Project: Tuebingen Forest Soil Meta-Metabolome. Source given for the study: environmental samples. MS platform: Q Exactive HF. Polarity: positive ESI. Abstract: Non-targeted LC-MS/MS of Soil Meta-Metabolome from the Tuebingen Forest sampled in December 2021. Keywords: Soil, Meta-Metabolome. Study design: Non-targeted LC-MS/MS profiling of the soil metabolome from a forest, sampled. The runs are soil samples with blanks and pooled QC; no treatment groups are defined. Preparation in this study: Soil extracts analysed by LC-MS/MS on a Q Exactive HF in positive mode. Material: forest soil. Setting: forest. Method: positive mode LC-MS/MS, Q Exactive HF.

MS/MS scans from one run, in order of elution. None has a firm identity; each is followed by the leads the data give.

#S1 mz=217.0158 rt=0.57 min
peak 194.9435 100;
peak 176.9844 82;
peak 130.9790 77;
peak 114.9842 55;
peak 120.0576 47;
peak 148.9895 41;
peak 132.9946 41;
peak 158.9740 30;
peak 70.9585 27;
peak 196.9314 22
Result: Probably not a sample metabolite as such: iron adduct ion, FeC7H13O4+. Confidence 0.91.

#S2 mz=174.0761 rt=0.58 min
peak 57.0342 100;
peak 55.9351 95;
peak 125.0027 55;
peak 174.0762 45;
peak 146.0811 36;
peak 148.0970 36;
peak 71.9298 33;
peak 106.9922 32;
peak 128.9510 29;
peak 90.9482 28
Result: Best ion formula, uncertain: C7H12NO4+. Some main peaks are unassigned, so the spectrum may be mixed.

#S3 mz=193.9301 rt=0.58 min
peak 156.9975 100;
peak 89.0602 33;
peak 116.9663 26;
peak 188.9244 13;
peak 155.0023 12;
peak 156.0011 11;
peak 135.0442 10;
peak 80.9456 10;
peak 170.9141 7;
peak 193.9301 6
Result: Likely inorganic or metal-containing ion. A better scan would help confirm this. Confidence 0.78.

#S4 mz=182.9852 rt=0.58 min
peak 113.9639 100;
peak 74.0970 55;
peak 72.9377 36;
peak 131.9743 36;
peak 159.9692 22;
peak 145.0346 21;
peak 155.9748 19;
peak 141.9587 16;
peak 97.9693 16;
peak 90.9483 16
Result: Likely inorganic or metal-containing ion. Confidence 0.80.

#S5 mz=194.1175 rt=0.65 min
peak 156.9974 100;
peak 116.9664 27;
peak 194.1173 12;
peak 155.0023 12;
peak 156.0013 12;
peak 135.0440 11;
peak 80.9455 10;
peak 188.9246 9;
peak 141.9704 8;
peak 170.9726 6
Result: Ion formula C11H16NO2+; adduct and structure open. A better scan would help confirm this. Some main peaks are unassigned, so the spectrum may be mixed.

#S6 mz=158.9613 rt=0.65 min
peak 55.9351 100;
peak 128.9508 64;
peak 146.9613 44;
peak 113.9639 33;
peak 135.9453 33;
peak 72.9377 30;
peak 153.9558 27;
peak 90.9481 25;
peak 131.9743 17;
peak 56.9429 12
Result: Likely inorganic or metal-containing ion. Confidence 0.80.

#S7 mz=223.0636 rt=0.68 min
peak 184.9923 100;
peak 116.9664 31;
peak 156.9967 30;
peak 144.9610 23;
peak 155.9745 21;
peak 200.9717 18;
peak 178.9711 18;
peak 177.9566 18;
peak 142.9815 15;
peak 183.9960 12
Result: Formula: undetermined. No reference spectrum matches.

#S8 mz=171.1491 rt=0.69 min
peak 89.0713 100 = C3H9N2O+;
peak 72.0450 92 = C3H6NO+;
peak 171.1491 82 = precursor;
peak 57.0341 79 = C3H5O+;
peak 148.9770 44;
peak 149.9402 42;
peak 146.0810 38;
peak 83.0859 26 = C6H11+;
peak 130.9666 21;
peak 131.9297 20
Result: Likely formula C9H18N2O ([M+H]+, ion C9H19N2O+). Confidence 0.80.

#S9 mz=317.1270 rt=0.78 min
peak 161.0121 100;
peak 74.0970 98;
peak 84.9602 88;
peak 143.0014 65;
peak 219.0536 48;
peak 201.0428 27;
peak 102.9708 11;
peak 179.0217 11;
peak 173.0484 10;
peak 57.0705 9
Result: Probably not a sample metabolite as such: calcium adduct ion, CaC13H25O6+. Confidence 0.63.

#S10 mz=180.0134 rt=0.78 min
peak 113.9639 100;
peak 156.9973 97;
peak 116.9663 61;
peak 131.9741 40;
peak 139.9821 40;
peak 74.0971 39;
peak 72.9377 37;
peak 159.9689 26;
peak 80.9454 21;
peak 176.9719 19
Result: Formula: undetermined. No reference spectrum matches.

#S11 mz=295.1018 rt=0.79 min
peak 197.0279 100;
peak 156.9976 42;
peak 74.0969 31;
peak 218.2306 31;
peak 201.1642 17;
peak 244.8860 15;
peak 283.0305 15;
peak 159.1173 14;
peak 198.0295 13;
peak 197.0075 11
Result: Low-mass fragments fit 74.0969 C4H12N+. Formula: undetermined. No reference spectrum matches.

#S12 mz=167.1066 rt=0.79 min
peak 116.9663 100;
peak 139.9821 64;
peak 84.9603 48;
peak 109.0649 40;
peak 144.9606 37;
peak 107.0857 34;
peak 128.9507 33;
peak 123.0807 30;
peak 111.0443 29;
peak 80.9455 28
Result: Precursor loses C4H8 to 111.0443, C2H4O2 to 107.0857. Low-mass fragments fit 123.0807 C8H11O+, 111.0443 C6H7O2+, 109.0649 C7H9O+, 107.0857 C8H11+. Formula: undetermined. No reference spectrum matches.

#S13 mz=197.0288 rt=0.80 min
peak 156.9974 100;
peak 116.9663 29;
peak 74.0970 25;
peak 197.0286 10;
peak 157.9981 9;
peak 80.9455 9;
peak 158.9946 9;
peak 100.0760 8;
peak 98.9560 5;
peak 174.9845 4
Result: Likely inorganic or metal-containing ion. A better scan would help confirm this. Confidence 0.78.

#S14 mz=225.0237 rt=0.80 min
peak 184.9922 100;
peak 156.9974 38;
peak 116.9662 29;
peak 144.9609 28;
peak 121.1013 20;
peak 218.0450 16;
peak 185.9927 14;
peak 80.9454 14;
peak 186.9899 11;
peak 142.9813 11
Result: Formula: undetermined. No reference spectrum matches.

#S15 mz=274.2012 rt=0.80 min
peak 74.0970 100 = C4H12N+;
peak 220.1802 21;
peak 236.9648 19;
peak 234.9734 19;
peak 194.9432 18;
peak 216.9637 13;
peak 196.9325 12;
peak 57.0705 12 = C4H9+;
peak 175.0760 7;
peak 215.9014 7
Result: Likely formula C14H27NO4 ([M+H]+, ion C14H28NO4+). Confidence 0.72.

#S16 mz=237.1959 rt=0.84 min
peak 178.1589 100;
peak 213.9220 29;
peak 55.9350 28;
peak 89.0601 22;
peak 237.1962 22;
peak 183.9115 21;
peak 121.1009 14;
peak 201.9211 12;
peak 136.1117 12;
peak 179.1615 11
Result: Ion formula C14H25N2O+; adduct and structure open. A better scan would help confirm this.

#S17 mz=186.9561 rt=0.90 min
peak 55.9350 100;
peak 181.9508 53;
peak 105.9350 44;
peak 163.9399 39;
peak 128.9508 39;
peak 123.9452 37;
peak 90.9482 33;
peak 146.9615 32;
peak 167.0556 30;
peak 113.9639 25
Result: Likely inorganic or metal-containing ion. Confidence 0.80.

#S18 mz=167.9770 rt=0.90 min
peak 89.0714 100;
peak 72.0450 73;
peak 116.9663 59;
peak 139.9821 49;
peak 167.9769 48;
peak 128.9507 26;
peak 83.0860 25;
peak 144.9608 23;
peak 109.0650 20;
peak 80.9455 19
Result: Precursor loses CO to 139.9821. Formula: undetermined. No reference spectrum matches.

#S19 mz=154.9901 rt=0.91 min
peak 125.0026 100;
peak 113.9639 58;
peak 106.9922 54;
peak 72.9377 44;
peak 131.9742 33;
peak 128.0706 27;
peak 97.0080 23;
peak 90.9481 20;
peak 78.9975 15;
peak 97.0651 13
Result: Probably not a sample metabolite as such: iron adduct ion, FeC4H7N2O+. Confidence 0.90.

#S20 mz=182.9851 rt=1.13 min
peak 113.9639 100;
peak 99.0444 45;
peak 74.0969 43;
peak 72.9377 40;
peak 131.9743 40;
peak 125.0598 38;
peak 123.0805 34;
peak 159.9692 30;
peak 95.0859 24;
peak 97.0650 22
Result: Probably not a sample metabolite as such: iron adduct ion, FeC5H7N2O2+. Confidence 0.93.

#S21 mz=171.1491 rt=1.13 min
peak 72.0449 100 = C3H6NO+;
peak 89.0713 100 = C3H9N2O+;
peak 171.1491 83 = precursor;
peak 57.0341 81 = C3H5O+;
peak 148.9770 61;
peak 146.0811 39;
peak 149.9403 39;
peak 130.9665 29;
peak 83.0860 28 = C6H11+;
peak 131.9299 22
Result: Likely formula C9H18N2O ([M+H]+, ion C9H19N2O+). Confidence 0.81.

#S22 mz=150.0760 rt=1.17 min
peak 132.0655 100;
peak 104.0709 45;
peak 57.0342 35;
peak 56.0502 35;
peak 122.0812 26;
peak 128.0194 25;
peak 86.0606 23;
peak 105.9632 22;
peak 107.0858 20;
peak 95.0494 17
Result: Likely formula C5H11NO4 ([M+H]+, ion C5H12NO4+).

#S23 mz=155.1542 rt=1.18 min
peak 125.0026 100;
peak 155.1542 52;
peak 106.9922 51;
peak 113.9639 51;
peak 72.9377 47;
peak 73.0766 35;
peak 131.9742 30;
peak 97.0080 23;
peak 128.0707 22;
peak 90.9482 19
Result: Best ion formula, uncertain: C9H19N2+. The call may need more than this one scan. Some main peaks are unassigned, so the spectrum may be mixed.

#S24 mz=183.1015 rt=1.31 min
peak 113.9639 100;
peak 99.0445 71 = C5H7O2+;
peak 125.0599 47 = C7H9O2+;
peak 123.0806 43 = C8H11O+;
peak 131.9742 39;
peak 72.9377 36;
peak 95.0859 34 = C7H11+;
peak 74.0970 31;
peak 165.0908 31 = C10H13O2+;
peak 183.1017 27 = precursor
Result: Likely formula C10H14O3 ([M+H]+, ion C10H15O3+). Confidence 0.82.

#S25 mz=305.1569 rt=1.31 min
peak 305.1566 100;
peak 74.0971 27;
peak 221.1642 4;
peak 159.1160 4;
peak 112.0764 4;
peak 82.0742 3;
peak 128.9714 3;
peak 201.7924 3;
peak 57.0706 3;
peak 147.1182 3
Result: Ion formula C12H26NaO7+; adduct and structure open. This ion alone may not settle the call.

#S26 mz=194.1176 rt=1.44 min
peak 194.1174 100 = precursor;
peak 135.0441 83 = C8H7O2+;
peak 188.9249 29;
peak 58.0658 29 = C3H8N+;
peak 141.9706 23;
peak 170.9729 21;
peak 95.0497 20 = C6H7O+;
peak 107.0858 20 = C8H11+;
peak 142.9812 19;
peak 135.0806 18 = C9H11O+
Result: Likely formula C11H15NO2 ([M+H]+, ion C11H16NO2+). Confidence 0.84.

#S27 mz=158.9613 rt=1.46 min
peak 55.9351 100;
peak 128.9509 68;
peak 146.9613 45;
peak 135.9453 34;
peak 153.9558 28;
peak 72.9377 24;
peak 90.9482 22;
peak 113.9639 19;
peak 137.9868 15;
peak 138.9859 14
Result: Likely inorganic or metal-containing ion. Confidence 0.80.

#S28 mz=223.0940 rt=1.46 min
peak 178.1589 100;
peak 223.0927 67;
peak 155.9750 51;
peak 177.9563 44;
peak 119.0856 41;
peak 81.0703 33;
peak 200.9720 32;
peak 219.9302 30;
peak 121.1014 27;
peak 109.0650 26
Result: Low-mass fragments fit 109.0650 C7H9O+, 81.0703 C6H9+. Formula: undetermined. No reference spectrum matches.

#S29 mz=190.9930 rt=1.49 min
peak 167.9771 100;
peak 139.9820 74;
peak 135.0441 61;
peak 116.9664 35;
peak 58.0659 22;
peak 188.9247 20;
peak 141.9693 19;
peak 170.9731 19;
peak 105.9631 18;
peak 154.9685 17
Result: Likely inorganic or metal-containing ion. Confidence 0.80.

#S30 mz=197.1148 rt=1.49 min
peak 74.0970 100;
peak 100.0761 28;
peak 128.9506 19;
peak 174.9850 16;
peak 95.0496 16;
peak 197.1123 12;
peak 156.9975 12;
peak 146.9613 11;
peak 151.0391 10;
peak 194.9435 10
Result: Low-mass fragments fit 74.0970 C4H12N+. Formula: undetermined. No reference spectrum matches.

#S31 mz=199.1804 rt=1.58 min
peak 74.0970 100 = C4H12N+;
peak 100.0760 30 = C5H10NO+;
peak 199.1799 20 = precursor;
peak 128.9507 18;
peak 141.0908 14;
peak 194.9436 13;
peak 95.0858 12 = C7H11+;
peak 123.0805 12;
peak 183.1018 12;
peak 146.9612 11
Result: Likely formula C11H22N2O ([M+H]+, ion C11H23N2O+). Class: Organic carbonic acids and derivatives. A better scan would help confirm this. Confidence 0.91.
Candidates for C11H22N2O [M+H]+, with the chance of each: 3-cyclohexyl-1,1-diethylurea, CCN(CC)C(=O)NC1CCCCC1, p=41%; not listed, p=59%

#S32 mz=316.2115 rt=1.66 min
peak 102.0917 100 = C5H12NO+;
peak 74.0970 74 = C4H12N+;
peak 123.1168 23 = C9H15+;
peak 316.2120 16 = precursor;
peak 81.0705 11 = C6H9+;
peak 57.0705 9 = C4H9+;
peak 62.0606 9 = C2H8NO+;
peak 75.1003 6;
peak 103.0950 5;
peak 115.0391 5 = C5H7O3+
Result: Tentatively COC(=O)CCC(=O)OCCN1C(C)(C)CC(O)CC1(C)C or a related isomer (C16H29NO5, [M+H]+). Confidence 0.51.
Candidates for C16H29NO5 [M+H]+, with the chance of each: COC(=O)CCC(=O)OCCN1C(C)(C)CC(O)CC1(C)C, p=34%; C=C(CC(=O)OC)OOCCN1C(C)(C)CC(O)CC1(C)C, p=17%; COC(=O)CCC(=O)OCCN1C(C)(C)CCC(O)C1(C)C, p=3%; not listed, p=46%

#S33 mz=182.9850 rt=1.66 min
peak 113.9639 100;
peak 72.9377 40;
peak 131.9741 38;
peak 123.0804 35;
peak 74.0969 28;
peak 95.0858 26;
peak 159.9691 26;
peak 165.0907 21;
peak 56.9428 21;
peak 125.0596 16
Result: Likely inorganic or metal-containing ion. A better scan would help confirm this. Confidence 0.78.

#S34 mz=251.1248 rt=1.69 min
peak 251.1252 100 = precursor;
peak 59.0498 21 = C3H7O+;
peak 95.0862 17 = C7H11+;
peak 104.1075 16;
peak 247.0386 13;
peak 135.0802 13 = C9H11O+;
peak 133.1013 13;
peak 109.0648 12 = C7H9O+;
peak 191.1786 11;
peak 105.0704 11 = C8H9+
Result: Best ion formula, uncertain: C12H20NaO4+. This ion alone may not settle the call. Confidence 0.58.
